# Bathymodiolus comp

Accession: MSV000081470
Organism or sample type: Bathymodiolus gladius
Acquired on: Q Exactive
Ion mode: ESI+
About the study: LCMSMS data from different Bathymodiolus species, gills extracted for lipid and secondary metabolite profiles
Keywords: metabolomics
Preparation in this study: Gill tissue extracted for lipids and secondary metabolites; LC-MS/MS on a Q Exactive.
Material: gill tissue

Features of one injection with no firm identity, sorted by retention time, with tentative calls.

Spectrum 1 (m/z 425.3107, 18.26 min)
365.1931|66
285.2418|69
281.1368|26
266.2479|28
175.1331|31
117.0911|209 = C6H13O2+
115.0757|28
104.1073|78
101.0600|120 = C5H9O2+
99.0806|24
89.0602|41 = C4H9O2+ (piece *COC(C)CO)
85.1018|22
83.0859|22
71.0862|34
69.0706|25
59.0499|999 = C3H7O+
57.0706|32
57.0343|91 = C3H5O+
Which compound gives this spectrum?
Likely PPG (7), CC(O)COC(C)COC(C)COC(C)COC(C)COC(C)COC(C)CO (C21H44O8, [M+H]+). Likely class: Organooxygen compounds. Estimated probability 0.71.
Ranked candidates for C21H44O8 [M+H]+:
PPG (7), CC(O)COC(C)COC(C)COC(C)COC(C)COC(C)COC(C)CO, p=0.71
other, p=0.29

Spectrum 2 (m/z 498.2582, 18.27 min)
456.2197|91
455.2165|504 = C21H37NaO7P+
357.2408|506 = C21H34NaO3+
336.8025|88
336.2612|95
335.2576|547 = C19H36NaO3+
334.8053|48
274.9522|145
243.2109|117 = C18H27+
187.0809|91
186.0777|415
185.0766|347
184.0733|648
177.1634|96 = C13H21+
164.0082|751 = C2H8NNaO4P+
145.9976|102 = C2H6NNaO3P+
133.0856|39
121.1012|92 = C9H13+
120.9662|999
115.0755|42 = C6H11O2+
109.1013|42 = C8H13+
106.1123|108
105.1104|232
104.1073|902 = C5H14NO+
101.0599|143 = C5H9O2+
95.0858|53 = C7H11+
93.0703|42 = C7H9+
89.0603|217 = C4H9O2+
86.0969|153 = C5H12N+
85.1016|51 = C6H13+
81.0703|54 = C6H9+
73.0654|38
71.0861|108 = C5H11+
60.0814|54 = C3H10N+
59.0500|246 = C3H7O+
57.0706|121 = C4H9+
Best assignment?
Ion formula C23H42NNaO7P+; adduct and structure open. Likely class: Glycerophospholipids. Estimated probability 0.97.

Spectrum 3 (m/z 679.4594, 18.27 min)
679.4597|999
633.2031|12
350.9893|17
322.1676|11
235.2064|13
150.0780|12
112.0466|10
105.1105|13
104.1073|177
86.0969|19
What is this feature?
Low-mass fragments fit 150.0780 C6H8N5+, 104.1073 C5H14NO+, 86.0969 C5H12N+. No confident formula. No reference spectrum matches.

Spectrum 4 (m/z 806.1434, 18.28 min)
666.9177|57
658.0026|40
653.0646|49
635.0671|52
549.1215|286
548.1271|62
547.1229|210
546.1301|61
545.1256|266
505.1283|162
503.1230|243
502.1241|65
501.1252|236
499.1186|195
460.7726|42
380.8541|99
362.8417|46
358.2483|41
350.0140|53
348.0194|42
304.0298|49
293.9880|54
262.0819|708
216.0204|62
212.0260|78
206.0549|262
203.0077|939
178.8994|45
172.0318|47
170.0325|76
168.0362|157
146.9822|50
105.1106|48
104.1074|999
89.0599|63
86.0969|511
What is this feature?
Low-mass fragments fit 104.1074 C5H14NO+, 89.0599 C4H9O2+, 86.0969 C5H12N+. No confident formula. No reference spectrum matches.

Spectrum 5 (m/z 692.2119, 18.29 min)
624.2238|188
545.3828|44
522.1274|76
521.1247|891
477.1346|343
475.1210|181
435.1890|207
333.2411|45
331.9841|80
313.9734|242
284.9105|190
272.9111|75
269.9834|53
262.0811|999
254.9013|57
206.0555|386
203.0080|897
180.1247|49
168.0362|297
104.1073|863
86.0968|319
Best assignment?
Low-mass fragments fit 104.1073 C5H14NO+, 86.0968 C5H12N+. No confident formula. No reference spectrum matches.

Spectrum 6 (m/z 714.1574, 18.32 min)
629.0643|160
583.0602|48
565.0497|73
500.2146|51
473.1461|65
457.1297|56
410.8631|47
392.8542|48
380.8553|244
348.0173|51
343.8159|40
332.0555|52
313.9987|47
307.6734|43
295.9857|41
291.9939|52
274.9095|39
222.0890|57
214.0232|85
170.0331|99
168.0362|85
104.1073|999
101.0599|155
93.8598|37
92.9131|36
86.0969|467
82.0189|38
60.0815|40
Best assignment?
Low-mass fragments fit 104.1073 C5H14NO+, 101.0599 C5H9O2+, 86.0969 C5H12N+. No confident formula. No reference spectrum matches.

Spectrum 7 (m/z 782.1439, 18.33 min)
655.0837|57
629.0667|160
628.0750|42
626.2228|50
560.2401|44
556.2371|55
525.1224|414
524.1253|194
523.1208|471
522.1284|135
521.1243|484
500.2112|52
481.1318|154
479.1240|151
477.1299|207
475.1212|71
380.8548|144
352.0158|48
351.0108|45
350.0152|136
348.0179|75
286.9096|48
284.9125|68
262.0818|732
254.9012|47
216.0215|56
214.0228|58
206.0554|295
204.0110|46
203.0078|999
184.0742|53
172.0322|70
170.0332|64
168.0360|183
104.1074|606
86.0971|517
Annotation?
Low-mass fragments fit 104.1074 C5H14NO+, 86.0971 C5H12N+. No confident formula. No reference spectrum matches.

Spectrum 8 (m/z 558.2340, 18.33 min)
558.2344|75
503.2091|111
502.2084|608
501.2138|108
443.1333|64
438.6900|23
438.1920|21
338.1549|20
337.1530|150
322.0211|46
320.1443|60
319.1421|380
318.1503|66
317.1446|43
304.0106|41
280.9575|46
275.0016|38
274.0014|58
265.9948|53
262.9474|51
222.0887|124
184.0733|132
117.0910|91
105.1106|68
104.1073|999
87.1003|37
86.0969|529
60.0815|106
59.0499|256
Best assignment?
Low-mass fragments fit 117.0910 C6H13O2+, 104.1073 C5H14NO+, 86.0969 C5H12N+. No confident formula. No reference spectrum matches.
